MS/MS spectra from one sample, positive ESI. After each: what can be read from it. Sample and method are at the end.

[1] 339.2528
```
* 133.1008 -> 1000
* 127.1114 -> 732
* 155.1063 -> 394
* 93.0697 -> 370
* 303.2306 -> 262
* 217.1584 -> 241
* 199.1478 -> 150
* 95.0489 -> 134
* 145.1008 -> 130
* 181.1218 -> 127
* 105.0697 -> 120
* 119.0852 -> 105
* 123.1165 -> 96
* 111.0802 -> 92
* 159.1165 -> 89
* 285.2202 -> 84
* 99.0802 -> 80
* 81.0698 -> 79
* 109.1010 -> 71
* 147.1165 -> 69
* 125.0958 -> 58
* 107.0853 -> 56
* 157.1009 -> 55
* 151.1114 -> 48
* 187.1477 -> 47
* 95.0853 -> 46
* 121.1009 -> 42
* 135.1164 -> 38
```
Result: Likely formula C20H34O4 ([M+H]+, ion C20H35O4+). Retention 9.0 min.
Annotated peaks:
- m/z 81.0698 C6H9+
- m/z 93.0697 C7H9+
- m/z 95.0489 C6H7O+
- m/z 95.0853 C7H11+
- m/z 99.0802 C6H11O+
- m/z 105.0697 C8H9+
- m/z 107.0853 C8H11+
- m/z 109.1010 C8H13+
- m/z 111.0802 C7H11O+
- m/z 119.0852 C9H11+
- m/z 123.1165 C9H15+
- m/z 125.0958 C8H13O+
- m/z 127.1114 C8H15O+
- m/z 147.1165 C11H15+
- m/z 151.1114 C10H15O+
- m/z 155.1063 C9H15O2+
- m/z 157.1009 C12H13+
- m/z 181.1218 C11H17O2+
- m/z 285.2202 C20H29O+ loss of 3 H2O
- m/z 303.2306 C20H31O2+ loss of 2 H2O

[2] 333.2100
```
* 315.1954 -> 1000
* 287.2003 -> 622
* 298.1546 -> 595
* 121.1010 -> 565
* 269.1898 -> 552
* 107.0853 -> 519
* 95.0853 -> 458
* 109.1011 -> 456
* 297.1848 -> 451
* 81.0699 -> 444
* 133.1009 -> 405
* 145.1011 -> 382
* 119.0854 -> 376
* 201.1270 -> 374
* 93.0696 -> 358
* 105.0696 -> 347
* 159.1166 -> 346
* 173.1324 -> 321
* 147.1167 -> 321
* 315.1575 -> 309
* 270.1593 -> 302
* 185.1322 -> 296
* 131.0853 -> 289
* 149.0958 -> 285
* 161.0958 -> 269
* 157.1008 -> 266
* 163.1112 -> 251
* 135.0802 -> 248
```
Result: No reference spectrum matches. Formula: undetermined. Small ions: 173.1324 C13H17+, 157.1008 C12H13+, 147.1167 C11H15+, 131.0853 C10H11+, 119.0854 C9H11+, 109.1011 C8H13+, 107.0853 C8H11+, 105.0696 C8H9+, 95.0853 C7H11+, 93.0696 C7H9+, 81.0699 C6H9+. Retention 9.1 min.

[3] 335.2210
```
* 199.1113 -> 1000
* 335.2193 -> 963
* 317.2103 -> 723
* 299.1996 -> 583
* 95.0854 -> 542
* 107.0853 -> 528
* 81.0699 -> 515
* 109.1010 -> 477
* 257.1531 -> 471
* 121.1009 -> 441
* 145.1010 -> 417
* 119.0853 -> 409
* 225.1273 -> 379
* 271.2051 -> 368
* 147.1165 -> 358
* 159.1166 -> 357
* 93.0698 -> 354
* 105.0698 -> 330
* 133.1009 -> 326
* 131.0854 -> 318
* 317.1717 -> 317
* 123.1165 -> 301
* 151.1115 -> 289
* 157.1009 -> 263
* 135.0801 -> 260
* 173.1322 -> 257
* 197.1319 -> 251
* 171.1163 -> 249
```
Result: Ion formula C20H31O4+; adduct and structure open. Retention 9.0 min.
Annotated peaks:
- m/z 81.0699 C6H9+
- m/z 93.0698 C7H9+
- m/z 95.0854 C7H11+
- m/z 105.0698 C8H9+
- m/z 107.0853 C8H11+
- m/z 109.1010 C8H13+
- m/z 119.0853 C9H11+
- m/z 123.1165 C9H15+
- m/z 131.0854 C10H11+
- m/z 135.0801 C9H11O+
- m/z 147.1165 C11H15+
- m/z 151.1115 C10H15O+
- m/z 157.1009 C12H13+
- m/z 171.1163 C13H15+
- m/z 173.1322 C13H17+
- m/z 257.1531 C17H21O2+ loss of C3H10O2
- m/z 271.2051 C19H27O+ loss of CH2O2 + H2O
- m/z 299.1996 C20H27O2+ loss of 2 H2O
- m/z 317.2103 C20H29O3+ loss of H2O
- m/z 335.2193 C20H31O4+ (precursor)

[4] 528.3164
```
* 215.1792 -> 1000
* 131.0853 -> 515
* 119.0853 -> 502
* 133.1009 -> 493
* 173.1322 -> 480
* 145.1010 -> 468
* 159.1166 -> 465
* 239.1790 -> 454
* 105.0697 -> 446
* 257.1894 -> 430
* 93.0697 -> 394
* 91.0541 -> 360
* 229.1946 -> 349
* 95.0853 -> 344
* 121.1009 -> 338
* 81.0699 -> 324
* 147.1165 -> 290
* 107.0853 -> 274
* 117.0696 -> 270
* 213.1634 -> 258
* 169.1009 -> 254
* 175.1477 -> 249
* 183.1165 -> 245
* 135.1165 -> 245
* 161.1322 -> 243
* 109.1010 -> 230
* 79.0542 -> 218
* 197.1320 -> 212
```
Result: Best ion formula, uncertain: C27H46NO9+. Retention 9.6 min.
Annotated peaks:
- m/z 79.0542 C6H7+
- m/z 81.0699 C6H9+
- m/z 91.0541 C7H7+
- m/z 93.0697 C7H9+
- m/z 95.0853 C7H11+
- m/z 105.0697 C8H9+
- m/z 107.0853 C8H11+
- m/z 109.1010 C8H13+
- m/z 117.0696 C9H9+
- m/z 119.0853 C9H11+
- m/z 131.0853 C10H11+
- m/z 135.1165 C10H15+
- m/z 147.1165 C11H15+
- m/z 161.1322 C12H17+
- m/z 169.1009 C13H13+
- m/z 173.1322 C13H17+
- m/z 175.1477 C13H19+
- m/z 183.1165 C14H15+
- m/z 197.1320 C15H17+
- m/z 213.1634 C16H21+
- m/z 215.1792 C16H23+
- m/z 229.1946 C17H25+
- m/z 239.1790 C18H23+
- m/z 257.1894 C18H25O+

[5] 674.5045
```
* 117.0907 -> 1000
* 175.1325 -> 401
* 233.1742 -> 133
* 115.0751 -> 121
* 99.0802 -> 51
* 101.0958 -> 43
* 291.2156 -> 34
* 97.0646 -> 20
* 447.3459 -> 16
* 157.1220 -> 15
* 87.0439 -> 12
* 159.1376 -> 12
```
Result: Likely PPG (11), CC(O)COC(C)COC(C)COC(C)COC(C)COC(C)COC(C)COC(C)COC(C)COC(C)COC(C)CO (C33H68O12, [M+NH4]+). Retention 9.5 min.
Possible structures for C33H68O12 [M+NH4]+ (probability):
- PPG (11), CC(O)COC(C)COC(C)COC(C)COC(C)COC(C)COC(C)COC(C)COC(C)COC(C)COC(C)CO (71%)
- not listed (29%)
Annotated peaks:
- m/z 99.0802 C6H11O+
- m/z 101.0958 C6H13O+
- m/z 115.0751 C6H11O2+
- m/z 117.0907 C6H13O2+
- m/z 175.1325 C9H19O3+
- m/z 233.1742 C12H25O4+

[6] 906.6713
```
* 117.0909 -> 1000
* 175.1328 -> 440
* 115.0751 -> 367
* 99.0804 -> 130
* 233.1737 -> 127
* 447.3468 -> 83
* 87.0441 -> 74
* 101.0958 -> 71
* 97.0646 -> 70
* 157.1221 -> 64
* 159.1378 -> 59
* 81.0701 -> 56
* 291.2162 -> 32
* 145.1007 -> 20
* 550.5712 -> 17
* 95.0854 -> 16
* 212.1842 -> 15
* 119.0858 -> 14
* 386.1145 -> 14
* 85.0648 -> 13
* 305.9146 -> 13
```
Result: Likely CC(O)COC(C)COC(C)COC(C)COC(C)COC(C)COC(C)COC(C)COC(C)COC(C)COC(C)COC(C)COC(C)COC(C)COC(C)CO (C45H92O16, [M+NH4]+). Retention 10.5 min.
Possible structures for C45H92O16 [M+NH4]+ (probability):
- CC(O)COC(C)COC(C)COC(C)COC(C)COC(C)COC(C)COC(C)COC(C)COC(C)COC(C)COC(C)COC(C)COC(C)COC(C)CO (77%)
- not listed (23%)
Annotated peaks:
- m/z 81.0701 C6H9+
- m/z 87.0441 C4H7O2+
- m/z 97.0646 C6H9O+
- m/z 99.0804 C6H11O+
- m/z 101.0958 C6H13O+
- m/z 115.0751 C6H11O2+
- m/z 117.0909 C6H13O2+
- m/z 157.1221 C9H17O2+
- m/z 159.1378 C9H19O2+
- m/z 175.1328 C9H19O3+
- m/z 233.1737 C12H25O4+
- m/z 447.3468 C28H47O4+

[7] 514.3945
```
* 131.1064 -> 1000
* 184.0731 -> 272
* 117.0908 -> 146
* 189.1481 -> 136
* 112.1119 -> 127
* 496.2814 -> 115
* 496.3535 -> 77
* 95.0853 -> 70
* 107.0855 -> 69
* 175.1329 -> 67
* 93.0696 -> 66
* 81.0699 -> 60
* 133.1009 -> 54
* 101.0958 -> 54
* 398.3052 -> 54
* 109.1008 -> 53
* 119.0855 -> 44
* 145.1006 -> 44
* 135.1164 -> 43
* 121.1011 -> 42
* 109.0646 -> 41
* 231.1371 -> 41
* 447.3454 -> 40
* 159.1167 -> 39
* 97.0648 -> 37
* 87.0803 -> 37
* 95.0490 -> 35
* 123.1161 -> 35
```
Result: Likely formula C25H52O9 ([M+NH4]+, ion C25H56NO9+). This scan alone may not settle the call. Retention 9.3 min.
Annotated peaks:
- m/z 81.0699 C6H9+
- m/z 93.0696 C7H9+
- m/z 95.0853 C7H11+
- m/z 101.0958 C6H13O+
- m/z 107.0855 C8H11+
- m/z 109.0646 C7H9O+
- m/z 109.1008 C8H13+
- m/z 117.0908 C6H13O2+
- m/z 119.0855 C9H11+
- m/z 131.1064 C7H15O2+
- m/z 135.1164 C10H15+
- m/z 175.1329 C9H19O3+
- m/z 184.0731 C9H12O4+•
- m/z 189.1481 C10H21O3+
- m/z 231.1371 C15H19O2+

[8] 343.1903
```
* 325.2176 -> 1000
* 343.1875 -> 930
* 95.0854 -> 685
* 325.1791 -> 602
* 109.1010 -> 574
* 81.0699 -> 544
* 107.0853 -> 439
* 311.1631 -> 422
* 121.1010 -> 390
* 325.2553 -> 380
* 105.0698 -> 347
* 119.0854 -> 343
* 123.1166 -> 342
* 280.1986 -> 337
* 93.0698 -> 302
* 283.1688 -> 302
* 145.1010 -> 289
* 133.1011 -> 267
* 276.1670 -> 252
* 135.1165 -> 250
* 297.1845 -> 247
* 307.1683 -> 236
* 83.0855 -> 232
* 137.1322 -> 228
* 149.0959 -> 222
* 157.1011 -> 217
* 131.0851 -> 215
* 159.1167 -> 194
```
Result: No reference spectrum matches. Formula: undetermined. Losses from the precursor: H2O to 325.1791, CH4O to 311.1631, CH2O2 to 297.1845, C2H4O2 to 283.1688. Small ions: 157.1011 C12H13+, 149.0959 C10H13O+, 137.1322 C10H17+, 135.1165 C10H15+, 131.0851 C10H11+, 123.1166 C9H15+, 119.0854 C9H11+, 109.1010 C8H13+, 107.0853 C8H11+, 105.0698 C8H9+, 95.0854 C7H11+, 93.0698 C7H9+, 83.0855 C6H11+, 81.0699 C6H9+. Retention 10.0 min.

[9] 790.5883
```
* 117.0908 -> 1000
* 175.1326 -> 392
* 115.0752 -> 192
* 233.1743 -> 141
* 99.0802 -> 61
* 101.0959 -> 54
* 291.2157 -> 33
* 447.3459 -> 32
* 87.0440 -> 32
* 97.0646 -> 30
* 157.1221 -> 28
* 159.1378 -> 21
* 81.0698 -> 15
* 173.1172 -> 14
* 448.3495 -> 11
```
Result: Likely CC(O)COC(C)COC(C)COC(C)COC(C)COC(C)COC(C)COC(C)COC(C)COC(C)COC(C)COC(C)COC(C)CO (C39H80O14, [M+NH4]+). Likely class: Organooxygen compounds. Retention 10.1 min.
Possible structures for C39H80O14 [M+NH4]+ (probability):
- CC(O)COC(C)COC(C)COC(C)COC(C)COC(C)COC(C)COC(C)COC(C)COC(C)COC(C)COC(C)COC(C)CO (76%)
- not listed (24%)
Annotated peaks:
- m/z 99.0802 C6H11O+
- m/z 101.0959 C6H13O+
- m/z 115.0752 C6H11O2+
- m/z 117.0908 C6H13O2+
- m/z 175.1326 C9H19O3+
- m/z 233.1743 C12H25O4+

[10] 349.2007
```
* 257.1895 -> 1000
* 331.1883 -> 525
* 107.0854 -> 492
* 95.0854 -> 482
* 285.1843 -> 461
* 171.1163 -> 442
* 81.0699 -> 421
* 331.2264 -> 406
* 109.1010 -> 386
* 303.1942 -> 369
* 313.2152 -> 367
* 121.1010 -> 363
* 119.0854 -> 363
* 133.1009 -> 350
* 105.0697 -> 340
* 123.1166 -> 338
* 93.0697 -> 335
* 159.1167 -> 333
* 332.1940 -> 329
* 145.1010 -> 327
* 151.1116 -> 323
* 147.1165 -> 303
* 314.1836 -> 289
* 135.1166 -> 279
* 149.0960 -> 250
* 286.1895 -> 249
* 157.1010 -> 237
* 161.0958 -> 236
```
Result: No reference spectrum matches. Formula: undetermined. Losses from the precursor: CH2O2 to 303.1942, CH2O2 + H2O to 285.1843. Small ions: 171.1163 C13H15+, 157.1010 C12H13+, 151.1116 C10H15O+, 149.0960 C10H13O+, 147.1165 C11H15+, 135.1166 C10H15+, 123.1166 C9H15+, 119.0854 C9H11+, 109.1010 C8H13+, 107.0854 C8H11+, 105.0697 C8H9+, 95.0854 C7H11+, 93.0697 C7H9+, 81.0699 C6H9+. Retention 9.5 min.

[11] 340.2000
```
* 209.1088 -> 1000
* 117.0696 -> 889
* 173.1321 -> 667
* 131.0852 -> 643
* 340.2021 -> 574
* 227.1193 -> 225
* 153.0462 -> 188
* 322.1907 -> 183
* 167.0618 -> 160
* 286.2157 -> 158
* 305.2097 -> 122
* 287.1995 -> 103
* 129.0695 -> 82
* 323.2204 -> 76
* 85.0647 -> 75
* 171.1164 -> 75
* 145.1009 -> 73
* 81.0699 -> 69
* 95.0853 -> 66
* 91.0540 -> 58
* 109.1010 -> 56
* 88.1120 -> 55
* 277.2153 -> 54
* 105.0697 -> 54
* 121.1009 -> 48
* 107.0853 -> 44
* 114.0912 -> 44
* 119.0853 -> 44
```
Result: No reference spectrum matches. Formula: undetermined. Small ions: 173.1321 C13H17+, 171.1164 C13H15+, 131.0852 C10H11+, 129.0695 C10H9+, 117.0696 C9H9+, 109.1010 C8H13+, 105.0697 C8H9+, 95.0853 C7H11+, 91.0540 C7H7+, 88.1120 C5H14N+, 85.0647 C5H9O+, 81.0699 C6H9+. Retention 9.8 min.

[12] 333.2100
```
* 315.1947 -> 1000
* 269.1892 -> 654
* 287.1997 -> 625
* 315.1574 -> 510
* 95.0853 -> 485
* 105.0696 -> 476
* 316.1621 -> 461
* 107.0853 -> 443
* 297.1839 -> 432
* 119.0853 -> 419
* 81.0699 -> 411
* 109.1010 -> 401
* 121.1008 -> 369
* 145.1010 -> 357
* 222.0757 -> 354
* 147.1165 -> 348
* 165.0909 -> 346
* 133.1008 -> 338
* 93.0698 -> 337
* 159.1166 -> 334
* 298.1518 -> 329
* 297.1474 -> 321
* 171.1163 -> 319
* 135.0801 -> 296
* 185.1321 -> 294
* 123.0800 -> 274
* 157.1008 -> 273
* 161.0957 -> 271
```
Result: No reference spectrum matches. Formula: undetermined. Small ions: 171.1163 C13H15+, 157.1008 C12H13+, 147.1165 C11H15+, 123.0800 C8H11O+, 119.0853 C9H11+, 109.1010 C8H13+, 107.0853 C8H11+, 105.0696 C8H9+, 95.0853 C7H11+, 93.0698 C7H9+, 81.0699 C6H9+. Retention 8.9 min.

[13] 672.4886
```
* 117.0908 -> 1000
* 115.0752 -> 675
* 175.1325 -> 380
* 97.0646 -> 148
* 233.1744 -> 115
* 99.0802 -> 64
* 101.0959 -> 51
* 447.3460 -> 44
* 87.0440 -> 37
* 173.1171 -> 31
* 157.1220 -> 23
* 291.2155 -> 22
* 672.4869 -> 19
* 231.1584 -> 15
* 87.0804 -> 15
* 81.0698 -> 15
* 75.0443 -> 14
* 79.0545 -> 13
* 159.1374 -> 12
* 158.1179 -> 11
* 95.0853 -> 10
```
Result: Likely formula C33H66O12 ([M+NH4]+, ion C33H70NO12+). Retention 9.7 min.
Possible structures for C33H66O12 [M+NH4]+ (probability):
- CC(O)COC(C)COC(C)COC(C)COC(C)COC(C)COC(C)COC(C)COC(C)COC(C)COCC1CO1 (in silico) (13%)
- not listed (87%)
Annotated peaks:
- m/z 97.0646 C6H9O+
- m/z 99.0802 C6H11O+
- m/z 101.0959 C6H13O+
- m/z 115.0752 C6H11O2+
- m/z 117.0908 C6H13O2+
- m/z 175.1325 C9H19O3+
- m/z 233.1744 C12H25O4+
- m/z 672.4869 C33H70NO12+ (precursor)

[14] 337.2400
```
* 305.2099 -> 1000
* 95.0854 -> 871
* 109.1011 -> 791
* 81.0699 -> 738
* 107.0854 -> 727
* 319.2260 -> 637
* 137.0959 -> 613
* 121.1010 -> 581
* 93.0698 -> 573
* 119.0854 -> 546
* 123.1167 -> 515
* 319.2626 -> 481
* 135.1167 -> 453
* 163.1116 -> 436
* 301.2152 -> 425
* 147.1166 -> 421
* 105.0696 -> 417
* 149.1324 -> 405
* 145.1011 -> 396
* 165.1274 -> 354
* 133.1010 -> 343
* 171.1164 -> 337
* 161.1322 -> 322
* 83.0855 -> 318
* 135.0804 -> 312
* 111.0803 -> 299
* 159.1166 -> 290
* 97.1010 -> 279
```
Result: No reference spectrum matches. Formula: undetermined. Small ions: 161.1322 C12H17+, 149.1324 C11H17+, 147.1166 C11H15+, 137.0959 C9H13O+, 135.1167 C10H15+, 135.0804 C9H11O+, 123.1167 C9H15+, 119.0854 C9H11+, 111.0803 C7H11O+, 109.1011 C8H13+, 107.0854 C8H11+, 105.0696 C8H9+, 97.1010 C7H13+, 95.0854 C7H11+, 93.0698 C7H9+, 83.0855 C6H11+, 81.0699 C6H9+. Retention 10.5 min.

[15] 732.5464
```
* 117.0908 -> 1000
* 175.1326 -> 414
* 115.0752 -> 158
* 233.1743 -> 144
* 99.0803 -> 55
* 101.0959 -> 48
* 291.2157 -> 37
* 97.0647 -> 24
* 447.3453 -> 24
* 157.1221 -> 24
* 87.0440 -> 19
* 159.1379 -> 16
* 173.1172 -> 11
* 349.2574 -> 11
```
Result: Likely PPG (12), CC(O)COC(C)COC(C)COC(C)COC(C)COC(C)COC(C)COC(C)COC(C)COC(C)COC(C)COC(C)CO (C36H74O13, [M+NH4]+). Retention 9.8 min.
Possible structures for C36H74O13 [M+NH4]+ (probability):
- PPG (12), CC(O)COC(C)COC(C)COC(C)COC(C)COC(C)COC(C)COC(C)COC(C)COC(C)COC(C)COC(C)CO (89%)
- not listed (11%)
Annotated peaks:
- m/z 99.0803 C6H11O+
- m/z 101.0959 C6H13O+
- m/z 115.0752 C6H11O2+
- m/z 117.0908 C6H13O2+
- m/z 175.1326 C9H19O3+
- m/z 233.1743 C12H25O4+

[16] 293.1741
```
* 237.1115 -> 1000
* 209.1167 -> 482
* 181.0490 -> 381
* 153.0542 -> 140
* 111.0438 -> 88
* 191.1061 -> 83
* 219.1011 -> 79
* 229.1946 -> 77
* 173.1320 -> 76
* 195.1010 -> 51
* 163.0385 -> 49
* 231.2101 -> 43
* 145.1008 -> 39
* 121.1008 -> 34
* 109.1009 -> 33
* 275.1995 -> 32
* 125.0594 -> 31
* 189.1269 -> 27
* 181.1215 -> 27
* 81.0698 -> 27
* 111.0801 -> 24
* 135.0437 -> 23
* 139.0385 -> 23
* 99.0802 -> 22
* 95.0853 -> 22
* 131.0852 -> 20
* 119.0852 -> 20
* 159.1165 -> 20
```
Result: Likely formula C17H24O4 ([M+H]+, ion C17H25O4+). Retention 10.0 min.
Annotated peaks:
- m/z 111.0438 C6H7O2+
- m/z 153.0542 C8H9O3+
- m/z 163.0385 C9H7O3+
- m/z 173.1320 C13H17+
- m/z 181.0490 C9H9O4+
- m/z 191.1061 C12H15O2+
- m/z 195.1010 C11H15O3+ loss of C6H10O
- m/z 209.1167 C12H17O3+ loss of C5H8O
- m/z 219.1011 C13H15O3+ loss of C4H10O
- m/z 237.1115 C13H17O4+ loss of C4H8

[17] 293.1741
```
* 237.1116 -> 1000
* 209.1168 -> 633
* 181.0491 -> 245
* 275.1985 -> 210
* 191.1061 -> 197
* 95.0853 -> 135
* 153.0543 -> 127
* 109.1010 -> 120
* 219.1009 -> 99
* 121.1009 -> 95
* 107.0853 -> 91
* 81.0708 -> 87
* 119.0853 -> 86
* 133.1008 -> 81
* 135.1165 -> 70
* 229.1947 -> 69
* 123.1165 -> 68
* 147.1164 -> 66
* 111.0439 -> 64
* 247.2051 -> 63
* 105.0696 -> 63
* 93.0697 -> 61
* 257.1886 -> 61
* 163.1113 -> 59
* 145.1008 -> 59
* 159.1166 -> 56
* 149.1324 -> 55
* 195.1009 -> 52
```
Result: Likely formula C17H24O4 ([M+H]+, ion C17H25O4+). Retention 10.1 min.
Annotated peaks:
- m/z 93.0697 C7H9+
- m/z 95.0853 C7H11+
- m/z 105.0696 C8H9+
- m/z 107.0853 C8H11+
- m/z 109.1010 C8H13+
- m/z 111.0439 C6H7O2+
- m/z 119.0853 C9H11+
- m/z 123.1165 C9H15+
- m/z 135.1165 C10H15+
- m/z 147.1164 C11H15+
- m/z 149.1324 C11H17+
- m/z 153.0543 C8H9O3+
- m/z 163.1113 C11H15O+
- m/z 181.0491 C9H9O4+
- m/z 191.1061 C12H15O2+
- m/z 195.1009 C11H15O3+ loss of C6H10O
- m/z 209.1168 C12H17O3+ loss of C5H8O
- m/z 219.1009 C13H15O3+ loss of C4H10O
- m/z 237.1116 C13H17O4+ loss of C4H8

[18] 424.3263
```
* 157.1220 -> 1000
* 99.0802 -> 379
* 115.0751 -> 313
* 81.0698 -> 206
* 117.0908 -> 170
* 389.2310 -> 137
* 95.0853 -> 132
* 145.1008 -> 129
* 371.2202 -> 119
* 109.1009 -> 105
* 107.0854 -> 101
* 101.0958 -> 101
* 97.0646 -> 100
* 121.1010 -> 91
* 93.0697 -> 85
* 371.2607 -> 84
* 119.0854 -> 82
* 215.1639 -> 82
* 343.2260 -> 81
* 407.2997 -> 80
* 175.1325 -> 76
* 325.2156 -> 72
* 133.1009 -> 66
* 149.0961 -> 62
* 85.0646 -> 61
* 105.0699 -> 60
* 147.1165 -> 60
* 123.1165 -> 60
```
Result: Tentatively C=CCOCC(C)OCC(C)OCC(C)OCC(C)OCC(C)OCC(C)O or a related isomer (C21H42O7, [M+NH4]+). Retention 9.2 min.
Possible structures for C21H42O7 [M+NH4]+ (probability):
- C=CCOCC(C)OCC(C)OCC(C)OCC(C)OCC(C)OCC(C)O (41%)
- not listed (59%)
Annotated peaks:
- m/z 81.0698 C6H9+
- m/z 85.0646 C5H9O+
- m/z 93.0697 C7H9+
- m/z 95.0853 C7H11+
- m/z 97.0646 C6H9O+
- m/z 99.0802 C6H11O+
- m/z 101.0958 C6H13O+
- m/z 105.0699 C8H9+
- m/z 107.0854 C8H11+
- m/z 109.1009 C8H13+
- m/z 115.0751 C6H11O2+
- m/z 117.0908 C6H13O2+
- m/z 119.0854 C9H11+
- m/z 123.1165 C9H15+
- m/z 147.1165 C11H15+
- m/z 149.0961 C10H13O+
- m/z 157.1220 C9H17O2+
- m/z 175.1325 C9H19O3+
- m/z 215.1639 C12H23O3+
- m/z 407.2997 C21H43O7+ loss of NH3

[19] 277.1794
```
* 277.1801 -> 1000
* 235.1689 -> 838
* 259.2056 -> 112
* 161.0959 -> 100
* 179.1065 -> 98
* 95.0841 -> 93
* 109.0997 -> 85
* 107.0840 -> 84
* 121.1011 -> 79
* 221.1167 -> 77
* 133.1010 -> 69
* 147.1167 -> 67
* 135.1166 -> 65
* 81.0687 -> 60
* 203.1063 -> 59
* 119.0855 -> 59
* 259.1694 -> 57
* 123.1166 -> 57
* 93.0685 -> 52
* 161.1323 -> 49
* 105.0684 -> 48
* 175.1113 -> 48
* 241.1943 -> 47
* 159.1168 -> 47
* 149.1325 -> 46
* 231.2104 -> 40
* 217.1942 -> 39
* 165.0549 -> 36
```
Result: Likely formula C17H24O3 ([M+H]+, ion C17H25O3+). Retention 10.4 min.
Annotated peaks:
- m/z 119.0855 C9H11+
- m/z 123.1166 C9H15+
- m/z 135.1166 C10H15+
- m/z 147.1167 C11H15+
- m/z 149.1325 C11H17+
- m/z 161.0959 C11H13O+
- m/z 161.1323 C12H17+
- m/z 165.0549 C9H9O3+
- m/z 175.1113 C12H15O+
- m/z 179.1065 C11H15O2+ loss of C6H10O
- m/z 203.1063 C13H15O2+ loss of C4H10O
- m/z 221.1167 C13H17O3+ loss of C4H8
- m/z 235.1689 C15H23O2+ loss of C2H2O
- m/z 259.1694 C17H23O2+ loss of H2O
- m/z 277.1801 C17H25O3+ (precursor)
